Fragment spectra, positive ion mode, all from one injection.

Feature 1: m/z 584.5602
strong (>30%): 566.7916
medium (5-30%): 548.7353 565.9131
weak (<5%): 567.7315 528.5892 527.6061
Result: Ion formula probably C36H74NO4+. Some main peaks are unassigned, so the spectrum may be mixed. Eluted at 55.3 min.

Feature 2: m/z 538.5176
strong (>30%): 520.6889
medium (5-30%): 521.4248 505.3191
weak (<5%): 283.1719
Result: Ion formula probably C34H68NO3+. Some main peaks are unassigned, so the spectrum may be mixed. Eluted at 56.6 min.

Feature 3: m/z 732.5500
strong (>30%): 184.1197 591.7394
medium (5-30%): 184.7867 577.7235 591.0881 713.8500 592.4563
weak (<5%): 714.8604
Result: Ion formula probably C40H79NO8P+. This ion alone may not settle the call. Some main peaks are unassigned, so the spectrum may be mixed. Eluted at 57.4 min.

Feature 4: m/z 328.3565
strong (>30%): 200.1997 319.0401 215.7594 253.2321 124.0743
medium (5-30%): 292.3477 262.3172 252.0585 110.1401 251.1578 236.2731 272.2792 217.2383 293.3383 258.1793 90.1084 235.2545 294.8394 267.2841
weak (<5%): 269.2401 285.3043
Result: Ion formula probably C21H46NO+. Some main peaks are unassigned, so the spectrum may be mixed. Eluted at 58.2 min.

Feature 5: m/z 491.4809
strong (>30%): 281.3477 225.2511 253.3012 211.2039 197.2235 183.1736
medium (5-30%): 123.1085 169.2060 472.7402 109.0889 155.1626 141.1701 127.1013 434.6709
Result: Ion formula probably C33H63O2+. This scan alone may not settle the call. Eluted at 58.7 min.

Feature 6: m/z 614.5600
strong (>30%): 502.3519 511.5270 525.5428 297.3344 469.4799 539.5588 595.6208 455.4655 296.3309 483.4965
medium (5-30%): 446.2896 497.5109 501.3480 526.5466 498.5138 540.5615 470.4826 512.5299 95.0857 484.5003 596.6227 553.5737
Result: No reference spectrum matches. No formula scored well. Neutral losses: C2H2O3 to 540.5615. Fragments with one fitting formula: 95.0857 C7H11+. Eluted at 60.2 min.

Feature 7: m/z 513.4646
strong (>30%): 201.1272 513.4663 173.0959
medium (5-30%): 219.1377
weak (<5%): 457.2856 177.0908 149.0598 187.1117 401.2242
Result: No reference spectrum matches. Candidate ion formulas, none certain: C35H61O2+ (score 0.87, explains 90%); C30H61N2O4+ (score 0.09, explains 90%). Top candidate: [M+H]+ of C35H60O2. Assuming C35H61O2+: peaks explained: 219.1377 C14H19O2+, 201.1272 C14H17O+, 173.0959 C12H13O+. Eluted at 60.3 min.

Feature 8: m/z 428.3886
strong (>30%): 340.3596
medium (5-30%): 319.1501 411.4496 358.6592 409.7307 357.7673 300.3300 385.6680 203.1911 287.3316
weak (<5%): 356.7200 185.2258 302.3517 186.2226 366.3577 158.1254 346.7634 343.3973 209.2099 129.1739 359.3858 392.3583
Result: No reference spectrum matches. Candidate ion formulas, none certain: C29H50NO+ (score 0.13, explains 24%). Eluted at 60.5 min.

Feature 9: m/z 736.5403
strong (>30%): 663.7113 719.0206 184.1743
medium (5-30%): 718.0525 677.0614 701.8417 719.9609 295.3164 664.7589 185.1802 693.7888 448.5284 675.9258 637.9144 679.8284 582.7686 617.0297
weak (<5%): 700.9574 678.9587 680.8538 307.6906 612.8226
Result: Ion formula probably C51H71NNaO+. Eluted at 60.9 min.

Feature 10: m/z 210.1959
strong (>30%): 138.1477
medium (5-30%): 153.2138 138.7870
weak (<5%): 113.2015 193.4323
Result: Ion formula C12H24N3+; adduct and structure open. This scan alone may not settle the call. Some main peaks are unassigned, so the spectrum may be mixed. Eluted at 61.3 min.

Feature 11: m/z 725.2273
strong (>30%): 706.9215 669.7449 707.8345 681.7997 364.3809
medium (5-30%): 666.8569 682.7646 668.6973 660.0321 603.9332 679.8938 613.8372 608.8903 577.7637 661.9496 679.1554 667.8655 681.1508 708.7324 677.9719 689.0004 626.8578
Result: Ion formula probably C33H41O18+. Some main peaks are unassigned, so the spectrum may be mixed. Eluted at 61.7 min.

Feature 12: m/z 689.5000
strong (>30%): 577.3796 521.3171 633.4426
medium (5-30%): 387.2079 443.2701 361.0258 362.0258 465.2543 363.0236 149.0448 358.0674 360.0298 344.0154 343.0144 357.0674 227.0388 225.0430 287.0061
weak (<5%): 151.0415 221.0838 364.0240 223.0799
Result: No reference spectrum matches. Candidate ion formulas, none certain: C40H70N2O5P+ (score 0.10, explains 97%). Eluted at 61.7 min.

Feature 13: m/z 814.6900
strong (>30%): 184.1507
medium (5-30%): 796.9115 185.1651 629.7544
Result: Ion formula probably C51H92NO6+. Some main peaks are unassigned, so the spectrum may be mixed. Eluted at 62.2 min.

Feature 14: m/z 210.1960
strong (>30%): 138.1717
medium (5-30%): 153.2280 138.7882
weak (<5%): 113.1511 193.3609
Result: Ion formula C12H24N3+; adduct and structure open. This scan alone may not settle the call. Some main peaks are unassigned, so the spectrum may be mixed. Eluted at 62.3 min.

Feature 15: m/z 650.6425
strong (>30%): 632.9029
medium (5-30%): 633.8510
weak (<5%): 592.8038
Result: Ion formula probably C42H84NO3+. Some main peaks are unassigned, so the spectrum may be mixed. Eluted at 62.6 min.

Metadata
Source: Homo sapiens
Acquired on: LTQ Orbitrap Velos
Sample: method: lipidomics LC-MS/MS positive mode, HSS T3 column, LTQ Orbitrap Velos; treatment: mock infection; material: primary human airway epithelial cells; time: 24 h
Project: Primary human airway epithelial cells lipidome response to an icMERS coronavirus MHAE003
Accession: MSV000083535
